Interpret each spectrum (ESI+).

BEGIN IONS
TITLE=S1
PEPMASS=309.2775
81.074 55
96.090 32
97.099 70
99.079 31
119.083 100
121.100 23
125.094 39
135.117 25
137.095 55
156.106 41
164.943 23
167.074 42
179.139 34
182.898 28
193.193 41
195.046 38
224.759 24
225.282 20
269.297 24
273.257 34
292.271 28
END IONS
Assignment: Best ion formula, uncertain: C20H37O2+. This scan alone may not settle the call. RT 11.0 min.

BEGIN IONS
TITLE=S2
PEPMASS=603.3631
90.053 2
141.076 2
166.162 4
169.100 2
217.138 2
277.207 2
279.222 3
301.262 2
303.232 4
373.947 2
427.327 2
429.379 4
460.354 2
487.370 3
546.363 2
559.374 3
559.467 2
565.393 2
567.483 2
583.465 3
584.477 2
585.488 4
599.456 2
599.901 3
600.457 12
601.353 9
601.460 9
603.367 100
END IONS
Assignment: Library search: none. No confident formula. Mass differences fit CO2 to 559.374. Low-mass fragments fit 90.053 C3H8NO2+. RT 11.2 min.

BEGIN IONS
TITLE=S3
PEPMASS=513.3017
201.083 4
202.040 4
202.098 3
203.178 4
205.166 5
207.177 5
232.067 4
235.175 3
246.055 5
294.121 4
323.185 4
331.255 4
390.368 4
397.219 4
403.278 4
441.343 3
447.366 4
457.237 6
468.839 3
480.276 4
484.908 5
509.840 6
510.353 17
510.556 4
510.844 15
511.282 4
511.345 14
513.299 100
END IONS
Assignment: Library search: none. No confident formula. Mass differences fit C4H8 to 457.237. RT 11.4 min.

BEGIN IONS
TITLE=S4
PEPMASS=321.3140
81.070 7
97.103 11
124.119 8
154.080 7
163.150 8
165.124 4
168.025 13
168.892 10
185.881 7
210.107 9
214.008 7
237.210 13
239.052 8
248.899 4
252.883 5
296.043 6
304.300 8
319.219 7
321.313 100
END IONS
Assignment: Best ion formula, uncertain: C22H41O+. This ion alone may not settle the call. RT 11.5 min.

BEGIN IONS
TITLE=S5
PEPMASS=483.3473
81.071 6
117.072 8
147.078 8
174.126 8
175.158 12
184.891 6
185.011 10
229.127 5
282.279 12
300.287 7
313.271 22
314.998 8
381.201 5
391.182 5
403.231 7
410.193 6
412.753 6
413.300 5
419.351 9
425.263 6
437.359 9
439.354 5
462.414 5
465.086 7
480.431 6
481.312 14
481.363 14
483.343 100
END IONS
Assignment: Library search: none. No confident formula. Mass differences fit CO2 to 439.354. Low-mass fragments fit 81.071 C6H9+. RT 11.6 min.

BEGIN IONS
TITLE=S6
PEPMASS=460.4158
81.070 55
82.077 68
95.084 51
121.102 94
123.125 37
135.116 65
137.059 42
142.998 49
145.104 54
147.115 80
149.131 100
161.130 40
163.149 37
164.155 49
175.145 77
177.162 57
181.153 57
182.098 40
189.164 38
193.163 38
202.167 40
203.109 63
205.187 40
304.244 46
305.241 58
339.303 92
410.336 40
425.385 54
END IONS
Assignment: Best ion formula, uncertain: C30H54NO2+. This scan alone may not settle the call. Some main peaks are unassigned, so the spectrum may be mixed. RT 11.6 min.

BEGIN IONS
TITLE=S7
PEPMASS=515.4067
81.070 44 C6H9+
95.086 26 C7H11+
109.102 19
123.116 25 C9H15+
127.075 21 C7H11O2+
133.102 14
135.114 19
207.174 100 C14H23O+
208.145 15
208.175 30
209.148 23
219.177 17
231.175 15
279.230 87 C18H31O2+
299.199 17 C20H27O2+
317.247 30 C21H33O2+ loss of C12H22O2
317.276 42
323.860 15
354.306 16
359.259 15 C23H35O3+ loss of C10H20O
389.299 27 C25H41O3+ loss of C8H14O
457.336 19
497.347 17
497.416 35
499.416 16
512.284 15
513.402 16
515.404 44 precursor
END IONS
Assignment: Best ion formula, uncertain: C33H55O4+. This scan alone may not settle the call. (p = 0.85). RT 11.9 min.

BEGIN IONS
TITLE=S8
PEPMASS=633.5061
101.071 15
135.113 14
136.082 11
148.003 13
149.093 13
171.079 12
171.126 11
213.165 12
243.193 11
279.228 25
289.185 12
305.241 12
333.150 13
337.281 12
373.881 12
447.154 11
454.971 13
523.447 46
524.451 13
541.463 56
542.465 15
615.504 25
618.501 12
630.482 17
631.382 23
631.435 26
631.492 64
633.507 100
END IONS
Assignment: Best ion formula, uncertain: C39H69O6+. RT 12.0 min.

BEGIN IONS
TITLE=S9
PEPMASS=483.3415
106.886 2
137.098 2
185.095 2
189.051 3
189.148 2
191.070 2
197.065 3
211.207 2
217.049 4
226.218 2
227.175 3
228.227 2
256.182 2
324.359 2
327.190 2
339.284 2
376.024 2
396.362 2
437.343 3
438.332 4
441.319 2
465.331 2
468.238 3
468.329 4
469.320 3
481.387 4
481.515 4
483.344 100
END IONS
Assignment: Best ion formula, uncertain: C31H47O4+. This scan alone may not settle the call. RT 12.1 min.

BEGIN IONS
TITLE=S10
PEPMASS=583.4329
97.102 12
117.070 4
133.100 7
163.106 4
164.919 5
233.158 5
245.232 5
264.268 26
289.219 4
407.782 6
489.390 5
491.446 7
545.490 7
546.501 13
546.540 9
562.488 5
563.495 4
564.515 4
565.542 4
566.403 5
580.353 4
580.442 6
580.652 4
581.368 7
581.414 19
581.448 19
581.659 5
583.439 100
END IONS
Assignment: Best ion formula, uncertain: C37H59O5+. This scan alone may not settle the call. RT 12.3 min.

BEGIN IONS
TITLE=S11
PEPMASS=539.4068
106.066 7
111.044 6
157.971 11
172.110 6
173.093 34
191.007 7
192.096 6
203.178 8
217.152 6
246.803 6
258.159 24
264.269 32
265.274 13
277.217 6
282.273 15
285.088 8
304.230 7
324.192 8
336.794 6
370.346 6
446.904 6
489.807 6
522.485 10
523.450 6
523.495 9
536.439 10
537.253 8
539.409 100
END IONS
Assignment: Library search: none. No confident formula. RT 12.5 min.

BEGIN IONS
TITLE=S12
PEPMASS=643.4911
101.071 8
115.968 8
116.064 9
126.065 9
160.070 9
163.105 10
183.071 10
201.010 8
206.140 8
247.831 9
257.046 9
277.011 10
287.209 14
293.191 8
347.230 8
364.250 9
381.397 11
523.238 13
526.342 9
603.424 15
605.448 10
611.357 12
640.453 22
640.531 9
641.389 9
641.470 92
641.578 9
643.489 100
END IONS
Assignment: Best ion formula, uncertain: C38H68NaO6+. This scan alone may not settle the call. RT 12.5 min.

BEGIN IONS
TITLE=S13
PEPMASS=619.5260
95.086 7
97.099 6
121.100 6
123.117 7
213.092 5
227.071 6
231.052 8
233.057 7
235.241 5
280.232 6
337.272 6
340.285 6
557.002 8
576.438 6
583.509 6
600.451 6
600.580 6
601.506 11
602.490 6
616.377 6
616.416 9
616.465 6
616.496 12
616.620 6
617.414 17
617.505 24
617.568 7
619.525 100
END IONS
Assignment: Best ion formula, uncertain: C39H71O5+. This scan alone may not settle the call. RT 12.9 min.

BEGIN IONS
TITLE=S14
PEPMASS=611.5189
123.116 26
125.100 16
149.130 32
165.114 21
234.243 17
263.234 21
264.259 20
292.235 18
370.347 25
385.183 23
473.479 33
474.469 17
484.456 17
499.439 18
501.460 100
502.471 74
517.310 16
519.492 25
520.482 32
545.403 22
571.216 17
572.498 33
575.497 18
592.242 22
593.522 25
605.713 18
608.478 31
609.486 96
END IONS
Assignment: Best ion formula, uncertain: C37H71O6+. This scan alone may not settle the call. Some main peaks are unassigned, so the spectrum may be mixed. RT 12.9 min.

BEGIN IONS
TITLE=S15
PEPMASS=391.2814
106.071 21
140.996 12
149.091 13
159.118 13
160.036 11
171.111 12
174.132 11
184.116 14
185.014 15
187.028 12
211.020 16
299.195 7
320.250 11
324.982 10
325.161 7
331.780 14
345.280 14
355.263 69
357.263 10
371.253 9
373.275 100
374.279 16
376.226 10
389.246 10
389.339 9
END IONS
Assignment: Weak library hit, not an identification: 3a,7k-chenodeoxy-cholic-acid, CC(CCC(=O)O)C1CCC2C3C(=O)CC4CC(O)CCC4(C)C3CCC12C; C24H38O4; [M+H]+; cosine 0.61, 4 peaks. Formula candidates: C24H39O4+, score 0.14. RT 13.3 min.

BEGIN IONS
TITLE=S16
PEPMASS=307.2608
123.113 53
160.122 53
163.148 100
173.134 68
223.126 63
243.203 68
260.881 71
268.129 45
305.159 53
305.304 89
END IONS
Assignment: Best ion formula, uncertain: C20H35O2+. This scan alone may not settle the call. RT 13.6 min.

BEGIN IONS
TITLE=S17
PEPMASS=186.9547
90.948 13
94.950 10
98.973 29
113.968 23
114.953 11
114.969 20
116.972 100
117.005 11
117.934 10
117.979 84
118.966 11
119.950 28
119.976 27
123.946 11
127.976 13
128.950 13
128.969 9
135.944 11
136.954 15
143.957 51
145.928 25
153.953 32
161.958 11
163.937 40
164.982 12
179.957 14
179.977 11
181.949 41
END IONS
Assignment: Likely inorganic or metal-containing ion. This scan alone may not settle the call. (p = 0.77). RT 14.9 min.

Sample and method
Sample origin: Mus musculus
MS platform: maXis
This injection: strain: FVB; method: reverse phase C18, ESI positive, maXis Impact HD; material: feces; antibiotics: none; health: FVB, NASH driven HCC; time: 5 months; treatment: high-fat diet; extract: ethanol-water (9:1)
Data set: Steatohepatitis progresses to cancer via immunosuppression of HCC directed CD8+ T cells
